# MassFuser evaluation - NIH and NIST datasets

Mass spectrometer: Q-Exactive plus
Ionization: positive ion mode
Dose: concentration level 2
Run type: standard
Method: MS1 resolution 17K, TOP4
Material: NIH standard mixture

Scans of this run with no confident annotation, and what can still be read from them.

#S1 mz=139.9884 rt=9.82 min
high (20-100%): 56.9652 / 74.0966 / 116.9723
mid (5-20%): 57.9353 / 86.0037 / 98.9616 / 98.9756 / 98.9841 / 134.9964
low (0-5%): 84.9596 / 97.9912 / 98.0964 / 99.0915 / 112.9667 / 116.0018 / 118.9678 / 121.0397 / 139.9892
Reads as inorganic or metal-containing ion. (p = 0.80)

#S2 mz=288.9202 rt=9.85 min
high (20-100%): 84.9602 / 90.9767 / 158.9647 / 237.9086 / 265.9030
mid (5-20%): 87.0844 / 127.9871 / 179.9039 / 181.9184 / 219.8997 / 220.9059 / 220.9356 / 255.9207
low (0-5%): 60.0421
Reads as inorganic or metal-containing ion. (p = 0.80)

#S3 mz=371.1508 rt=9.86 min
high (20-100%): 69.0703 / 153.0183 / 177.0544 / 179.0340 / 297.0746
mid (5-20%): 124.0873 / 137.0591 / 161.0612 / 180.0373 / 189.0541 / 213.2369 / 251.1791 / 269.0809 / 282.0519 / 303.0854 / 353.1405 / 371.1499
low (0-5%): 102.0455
[M+H]+ of C21H22O6; probably COc1cc(C2CC(=O)c3c(O)cc(O)cc3O2)cc(CC=C(C)C)c1O or a near isomer. (p = 0.89).
Possible structures for C21H22O6 [M+H]+ (probability): COc1cc(C2CC(=O)c3c(O)cc(O)cc3O2)cc(CC=C(C)C)c1O 0.42 | SBMET, COc1c(O)cc(C2CC(=O)c3c(O)cc(O)cc3O2)cc1CC=C(C)C 0.18 | something else 0.40
Annotated peaks: 371.1499: C21H23O6+ precursor | 353.1405: C21H21O5+ loss of H2O | 303.0854: C16H15O6+ loss of C5H8 | 297.0746: C17H13O5+ loss of C4H10O | 269.0809: C16H13O4+ | 189.0541: C11H9O3+ | 179.0340: C9H7O4+ | 177.0544: C10H9O3+ | 153.0183: C7H5O4+ | 137.0591: C8H9O2+ | 69.0703: C5H9+

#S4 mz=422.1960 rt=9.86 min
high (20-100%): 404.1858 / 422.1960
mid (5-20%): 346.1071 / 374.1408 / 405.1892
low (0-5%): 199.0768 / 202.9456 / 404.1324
Ion C25H28NO5+, likely [M+H]+ of C25H27NO5; structure open. (p = 0.82).
Annotated peaks: 422.1960: C25H28NO5+ precursor | 404.1858: C25H26NO4+ loss of H2O | 374.1408: C23H20NO4+ loss of C2H8O

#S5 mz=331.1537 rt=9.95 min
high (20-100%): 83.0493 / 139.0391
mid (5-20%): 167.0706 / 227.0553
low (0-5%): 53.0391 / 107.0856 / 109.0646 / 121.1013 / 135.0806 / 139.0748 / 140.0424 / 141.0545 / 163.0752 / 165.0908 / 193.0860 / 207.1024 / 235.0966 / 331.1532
Ranked ion formulas (unconfirmed): C19H23O5+ 0.88. If C19H23O5+: main product ions: 167.0706 C9H11O3+, 163.0752 C10H11O2+, 139.0391 C7H7O3+, 109.0646 C7H9O+, 83.0493 C5H7O+. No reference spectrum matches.

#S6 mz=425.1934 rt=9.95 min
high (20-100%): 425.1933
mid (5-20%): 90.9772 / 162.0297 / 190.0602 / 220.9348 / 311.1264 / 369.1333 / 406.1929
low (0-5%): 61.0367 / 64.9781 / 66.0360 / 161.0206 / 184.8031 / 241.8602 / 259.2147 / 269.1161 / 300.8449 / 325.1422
Tentative composition C23H30NaO6+.

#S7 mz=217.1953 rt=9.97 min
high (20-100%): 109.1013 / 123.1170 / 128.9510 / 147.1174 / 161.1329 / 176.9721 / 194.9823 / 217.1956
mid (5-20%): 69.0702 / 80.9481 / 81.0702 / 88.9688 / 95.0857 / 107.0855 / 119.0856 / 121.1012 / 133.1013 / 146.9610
Composition C16H25+; not identified further.

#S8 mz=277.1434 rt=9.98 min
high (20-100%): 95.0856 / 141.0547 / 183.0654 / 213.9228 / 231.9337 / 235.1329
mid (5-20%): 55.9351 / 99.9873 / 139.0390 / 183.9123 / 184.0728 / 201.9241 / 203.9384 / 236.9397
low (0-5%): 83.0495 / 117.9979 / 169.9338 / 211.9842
Composition C16H21O4+; not identified further. (p = 0.98).
Annotated peaks: 235.1329: C14H19O3+ loss of C2H2O | 184.0728: C9H12O4+• | 183.0654: C9H11O4+ loss of C7H10 | 141.0547: C7H9O3+ | 139.0390: C7H7O3+ | 95.0856: C7H11+ | 83.0495: C5H7O+

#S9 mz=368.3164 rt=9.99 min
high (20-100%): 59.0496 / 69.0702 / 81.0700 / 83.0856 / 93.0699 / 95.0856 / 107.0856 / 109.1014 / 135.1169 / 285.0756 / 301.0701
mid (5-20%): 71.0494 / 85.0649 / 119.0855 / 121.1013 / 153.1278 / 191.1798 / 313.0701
Ion C22H42NO3+, likely [M+NH4]+ of C22H38O3; structure open. (p = 0.84).
Annotated peaks: 191.1798: C14H23+ | 153.1278: C10H17O+ | 135.1169: C10H15+ | 121.1013: C9H13+ | 119.0855: C9H11+ | 109.1014: C8H13+ | 107.0856: C8H11+ | 95.0856: C7H11+ | 93.0699: C7H9+ | 85.0649: C5H9O+ | 83.0856: C6H11+ | 81.0700: C6H9+ | 71.0494: C4H7O+ | 69.0702: C5H9+ | 59.0496: C3H7O+

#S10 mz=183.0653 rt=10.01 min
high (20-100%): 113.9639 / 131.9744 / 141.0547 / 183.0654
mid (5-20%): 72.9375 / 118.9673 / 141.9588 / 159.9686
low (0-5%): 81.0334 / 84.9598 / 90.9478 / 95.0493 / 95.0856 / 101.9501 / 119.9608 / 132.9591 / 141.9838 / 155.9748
Ion C9H11O4+, likely [M+H]+ of C9H10O4; structure open. Some main peaks are unassigned, so the spectrum may be mixed.

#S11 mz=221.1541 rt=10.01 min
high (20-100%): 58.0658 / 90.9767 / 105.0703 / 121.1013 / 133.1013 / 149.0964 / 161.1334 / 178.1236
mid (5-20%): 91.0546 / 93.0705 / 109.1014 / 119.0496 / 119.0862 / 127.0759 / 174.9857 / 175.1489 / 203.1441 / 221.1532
Composition C14H21O2+; not identified further. (p = 1.00).
Annotated peaks: 221.1532: C14H21O2+ precursor | 203.1441: C14H19O+ loss of H2O | 175.1489: C13H19+ loss of CH2O2 | 161.1334: C12H17+ loss of C2H4O2 | 149.0964: C10H13O+ loss of C4H8O | 133.1013: C10H13+ loss of C4H8O2 | 127.0759: C7H11O2+ loss of C7H10 | 121.1013: C9H13+ | 119.0862: C9H11+ | 119.0496: C8H7O+ | 109.1014: C8H13+ | 105.0703: C8H9+ | 93.0705: C7H9+ | 91.0546: C7H7+

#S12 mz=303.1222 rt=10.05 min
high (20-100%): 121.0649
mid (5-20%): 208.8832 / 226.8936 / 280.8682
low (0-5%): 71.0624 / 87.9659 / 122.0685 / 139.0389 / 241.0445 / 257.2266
Tentatively COc1ccc(CCC(=O)c2c(O)cc(OC)cc2O)cc1 or a related isomer (C17H18O5, [M+H]+). (p = 0.56).
Possible structures for C17H18O5 [M+H]+ (probability): COc1ccc(CCC(=O)c2c(O)cc(OC)cc2O)cc1 0.32 | something else 0.68
Annotated peaks: 121.0649: C8H9O+

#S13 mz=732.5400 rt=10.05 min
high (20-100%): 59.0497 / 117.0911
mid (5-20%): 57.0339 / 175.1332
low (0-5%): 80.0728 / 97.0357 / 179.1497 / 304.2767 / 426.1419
Ranked ion formulas (unconfirmed): C43H74NO8+ 0.56. Top candidate: [M+H]+ of C43H73NO8. If C43H74NO8+: fragment formulas: 175.1332 C9H19O3+, 117.0911 C6H13O2+, 59.0497 C3H7O+, 57.0339 C3H5O+. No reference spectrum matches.

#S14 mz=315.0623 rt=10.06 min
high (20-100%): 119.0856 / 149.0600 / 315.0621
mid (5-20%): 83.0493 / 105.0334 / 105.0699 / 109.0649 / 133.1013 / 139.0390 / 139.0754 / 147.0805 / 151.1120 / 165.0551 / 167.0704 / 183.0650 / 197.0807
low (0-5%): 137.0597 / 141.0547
Composition C18H12NaO4+; not identified further. This ion alone may not settle the call.

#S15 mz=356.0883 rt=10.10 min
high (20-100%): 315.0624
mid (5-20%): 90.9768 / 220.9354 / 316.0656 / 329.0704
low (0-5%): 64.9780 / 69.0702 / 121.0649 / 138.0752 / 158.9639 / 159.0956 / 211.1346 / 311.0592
Ranked ion formulas (unconfirmed): C15H16F2N3O3S+ 0.89. Top candidate: [M+H]+ of C15H15F2N3O3S. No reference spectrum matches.
